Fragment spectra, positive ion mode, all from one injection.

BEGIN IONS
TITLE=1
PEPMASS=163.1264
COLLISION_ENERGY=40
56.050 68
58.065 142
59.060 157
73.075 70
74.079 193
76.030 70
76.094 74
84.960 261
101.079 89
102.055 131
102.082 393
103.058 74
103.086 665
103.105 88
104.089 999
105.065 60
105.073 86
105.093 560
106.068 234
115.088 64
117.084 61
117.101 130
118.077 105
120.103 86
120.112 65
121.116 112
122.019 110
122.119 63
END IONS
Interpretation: Precursor loses C2H2O to 121.116. Low-mass fragments fit 58.065 C3H8N+. tR 4.0 min.

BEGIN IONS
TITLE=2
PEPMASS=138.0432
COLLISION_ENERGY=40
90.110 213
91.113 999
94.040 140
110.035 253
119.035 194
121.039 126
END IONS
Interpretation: Low-mass fragments fit 110.035 C4H4N3O+. The spectrum may be mixed. tR 4.0 min.

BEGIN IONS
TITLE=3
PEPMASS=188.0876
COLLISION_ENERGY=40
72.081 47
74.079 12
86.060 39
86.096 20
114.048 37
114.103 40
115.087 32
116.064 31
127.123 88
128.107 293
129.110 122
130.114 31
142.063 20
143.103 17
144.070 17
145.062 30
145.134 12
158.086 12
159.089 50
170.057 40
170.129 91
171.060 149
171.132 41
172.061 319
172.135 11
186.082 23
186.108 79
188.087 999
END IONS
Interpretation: Low-mass fragments fit 86.096 C5H12N+, 72.081 C4H10N+. The spectrum may be mixed. tR 4.0 min.

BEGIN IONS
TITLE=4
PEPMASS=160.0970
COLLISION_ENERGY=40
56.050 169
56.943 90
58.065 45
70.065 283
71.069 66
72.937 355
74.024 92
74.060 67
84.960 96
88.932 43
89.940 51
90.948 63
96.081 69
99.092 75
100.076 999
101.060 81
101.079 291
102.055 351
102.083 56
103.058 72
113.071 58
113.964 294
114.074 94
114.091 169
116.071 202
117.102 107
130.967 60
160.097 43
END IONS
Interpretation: Precursor loses C2H4O2 to 100.076. Low-mass fragments fit 116.071 C5H10NO2+, 114.091 C6H12NO+, 113.071 C5H9N2O+, 102.055 C4H8NO2+, 101.060 C5H9O2+, 100.076 C5H10NO+, 99.092 C5H11N2+, 96.081 C6H10N+, 74.060 C3H8NO+, 74.024 C2H4NO2+, 70.065 C4H8N+, 56.050 C3H6N+. Often a marker: 70.065 (proline immonium); isomers are possible. The spectrum may be mixed. tR 4.0 min.

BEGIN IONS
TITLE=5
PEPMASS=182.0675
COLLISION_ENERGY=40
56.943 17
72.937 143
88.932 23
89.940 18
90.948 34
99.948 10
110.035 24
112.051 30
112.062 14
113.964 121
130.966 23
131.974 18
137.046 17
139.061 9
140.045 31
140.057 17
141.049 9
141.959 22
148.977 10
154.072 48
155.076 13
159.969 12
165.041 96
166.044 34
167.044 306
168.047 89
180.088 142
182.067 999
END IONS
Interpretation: Precursor loses NH3 to 165.041, CO to 154.072. Low-mass fragments fit 165.041 C6H5N4O2+, 140.045 C5H6N3O2+, 137.046 C5H5N4O+, 112.051 C4H6N3O+, 110.035 C4H4N3O+. tR 4.0 min.

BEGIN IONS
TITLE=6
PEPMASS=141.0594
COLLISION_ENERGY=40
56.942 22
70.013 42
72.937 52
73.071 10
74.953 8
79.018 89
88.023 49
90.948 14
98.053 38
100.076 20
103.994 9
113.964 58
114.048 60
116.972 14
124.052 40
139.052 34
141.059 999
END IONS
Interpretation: Precursor loses HCN to 114.048, HNCO to 98.053. tR 4.0 min.

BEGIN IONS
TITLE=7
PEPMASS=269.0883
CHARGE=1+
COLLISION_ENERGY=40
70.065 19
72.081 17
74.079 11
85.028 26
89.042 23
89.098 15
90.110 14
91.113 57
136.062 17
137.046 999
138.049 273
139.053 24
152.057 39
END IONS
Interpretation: Precursor loses C5H8O4 to 137.046. Low-mass fragments fit 137.046 C5H5N4O+. tR 4.0 min.

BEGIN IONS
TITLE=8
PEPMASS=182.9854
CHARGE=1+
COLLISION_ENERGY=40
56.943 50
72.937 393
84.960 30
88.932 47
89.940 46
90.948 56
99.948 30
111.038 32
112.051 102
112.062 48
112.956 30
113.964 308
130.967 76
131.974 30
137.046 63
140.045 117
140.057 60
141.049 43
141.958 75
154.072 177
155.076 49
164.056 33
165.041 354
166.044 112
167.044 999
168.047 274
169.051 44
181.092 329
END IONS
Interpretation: Likely inorganic or metal-containing ion. This scan alone may not settle the call. (p = 0.78) The spectrum may be mixed. tR 4.0 min.

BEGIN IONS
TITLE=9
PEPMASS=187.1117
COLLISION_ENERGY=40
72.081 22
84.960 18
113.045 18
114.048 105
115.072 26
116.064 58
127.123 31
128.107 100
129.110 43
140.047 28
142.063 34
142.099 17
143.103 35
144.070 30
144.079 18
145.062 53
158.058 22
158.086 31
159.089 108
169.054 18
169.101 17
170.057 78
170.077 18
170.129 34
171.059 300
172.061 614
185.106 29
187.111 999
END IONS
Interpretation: No confident match or formula. The spectrum may be mixed. tR 4.0 min.

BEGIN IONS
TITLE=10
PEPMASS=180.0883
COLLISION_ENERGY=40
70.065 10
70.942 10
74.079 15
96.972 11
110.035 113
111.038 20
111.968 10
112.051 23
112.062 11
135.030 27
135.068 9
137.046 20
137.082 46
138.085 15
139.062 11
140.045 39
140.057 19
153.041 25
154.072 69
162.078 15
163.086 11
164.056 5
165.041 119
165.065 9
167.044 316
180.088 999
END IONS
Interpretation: Precursor loses HNCO to 137.082. Low-mass fragments fit 137.082 C6H9N4+, 137.046 C5H5N4O+, 135.030 C5H3N4O+, 112.051 C4H6N3O+, 110.035 C4H4N3O+. tR 4.0 min.

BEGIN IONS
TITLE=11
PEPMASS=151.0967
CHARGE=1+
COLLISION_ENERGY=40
74.079 38
74.088 28
75.091 98
76.094 163
82.014 29
85.048 38
86.051 29
87.055 78
88.004 40
88.058 139
88.094 51
89.060 999 C4H9O2+ (loss of C2H6O2)
89.097 47
90.063 57
102.074 47
103.077 383
105.065 31
106.068 38
110.009 29
110.071 32
111.968 32
118.132 30
122.019 82
124.076 106
128.019 53
132.004 29
134.097 57
135.030 37
END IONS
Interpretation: Best ion formula, uncertain: C6H15O4+. (p = 0.87). tR 4.0 min.
Structure candidates for C6H14O4 [M+H]+, most likely first: Triethylene glycol, OCCOCCOCCO, p=30%; other, p=70%

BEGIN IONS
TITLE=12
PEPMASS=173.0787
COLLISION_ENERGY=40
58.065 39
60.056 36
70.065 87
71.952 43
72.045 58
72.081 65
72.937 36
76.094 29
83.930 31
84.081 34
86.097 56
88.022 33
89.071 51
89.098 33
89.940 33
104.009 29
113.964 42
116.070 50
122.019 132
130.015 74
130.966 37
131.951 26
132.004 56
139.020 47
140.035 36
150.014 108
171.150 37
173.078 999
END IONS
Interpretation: Low-mass fragments fit 116.070 C5H10NO2+, 70.065 C4H8N+. Often a marker: 70.065 (proline immonium); isomers are possible. tR 4.0 min.

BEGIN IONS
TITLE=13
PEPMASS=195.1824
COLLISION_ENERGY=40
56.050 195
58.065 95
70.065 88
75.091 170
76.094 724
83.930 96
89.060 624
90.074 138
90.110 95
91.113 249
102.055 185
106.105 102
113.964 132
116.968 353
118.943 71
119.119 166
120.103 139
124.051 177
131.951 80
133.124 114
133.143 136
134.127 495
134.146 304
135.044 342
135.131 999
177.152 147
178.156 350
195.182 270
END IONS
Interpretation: Precursor loses NH3 to 178.156. Low-mass fragments fit 58.065 C3H8N+. tR 4.0 min.

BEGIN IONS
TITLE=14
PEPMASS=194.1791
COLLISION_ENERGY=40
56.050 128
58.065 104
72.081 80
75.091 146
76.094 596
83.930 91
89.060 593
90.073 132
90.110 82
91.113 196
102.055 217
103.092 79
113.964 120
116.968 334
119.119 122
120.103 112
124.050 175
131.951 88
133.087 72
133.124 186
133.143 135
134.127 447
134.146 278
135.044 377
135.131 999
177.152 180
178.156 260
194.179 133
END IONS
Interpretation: Precursor loses NH3 to 177.152. tR 4.0 min.

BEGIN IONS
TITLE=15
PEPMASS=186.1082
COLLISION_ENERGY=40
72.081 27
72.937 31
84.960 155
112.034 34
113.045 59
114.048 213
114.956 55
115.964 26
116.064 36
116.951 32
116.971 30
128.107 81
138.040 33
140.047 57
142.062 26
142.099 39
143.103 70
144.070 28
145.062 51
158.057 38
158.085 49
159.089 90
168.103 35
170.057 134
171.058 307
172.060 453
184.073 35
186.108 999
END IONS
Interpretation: Precursor loses HNCO to 143.103. Low-mass fragments fit 72.081 C4H10N+. tR 4.0 min.

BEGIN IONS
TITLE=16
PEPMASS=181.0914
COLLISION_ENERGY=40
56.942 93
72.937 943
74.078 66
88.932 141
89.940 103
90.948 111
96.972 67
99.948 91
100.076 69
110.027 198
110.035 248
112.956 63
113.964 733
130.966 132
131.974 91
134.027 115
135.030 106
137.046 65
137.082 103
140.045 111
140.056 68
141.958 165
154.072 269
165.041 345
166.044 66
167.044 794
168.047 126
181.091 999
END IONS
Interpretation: No confident match or formula. tR 4.0 min.

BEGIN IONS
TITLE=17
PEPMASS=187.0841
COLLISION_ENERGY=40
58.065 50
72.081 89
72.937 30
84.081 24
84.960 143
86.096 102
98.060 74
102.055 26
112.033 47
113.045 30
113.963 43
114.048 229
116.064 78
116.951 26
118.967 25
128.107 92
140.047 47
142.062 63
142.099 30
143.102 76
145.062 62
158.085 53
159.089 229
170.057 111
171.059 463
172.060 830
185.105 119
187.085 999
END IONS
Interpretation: Low-mass fragments fit 172.060 C7H10NO4+, 98.060 C5H8NO+, 72.081 C4H10N+, 58.065 C3H8N+. The spectrum may be mixed. tR 4.0 min.

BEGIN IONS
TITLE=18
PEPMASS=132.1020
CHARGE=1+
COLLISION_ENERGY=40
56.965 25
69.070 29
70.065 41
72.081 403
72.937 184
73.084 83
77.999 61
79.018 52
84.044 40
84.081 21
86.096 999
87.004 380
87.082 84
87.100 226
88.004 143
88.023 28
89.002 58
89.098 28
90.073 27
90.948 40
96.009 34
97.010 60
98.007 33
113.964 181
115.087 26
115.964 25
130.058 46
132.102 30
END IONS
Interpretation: Precursor loses CH2O2 to 86.096, C2H4O2 to 72.081. Low-mass fragments fit 86.096 C5H12N+, 72.081 C4H10N+. Often a marker: 86.096 (leucine or isoleucine immonium); isomers are possible. tR 4.0 min.

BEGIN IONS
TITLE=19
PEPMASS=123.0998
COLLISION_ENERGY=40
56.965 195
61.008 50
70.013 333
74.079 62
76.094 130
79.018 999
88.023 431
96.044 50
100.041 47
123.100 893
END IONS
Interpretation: No annotation. The spectrum may be mixed. tR 4.0 min.

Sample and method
Sample origin: Caenorhabditis elegans
Extract: Unfractionated
Treatment: heat shock
Method: positive mode
Project: Heatshock response of C. elegans using IROA (II)
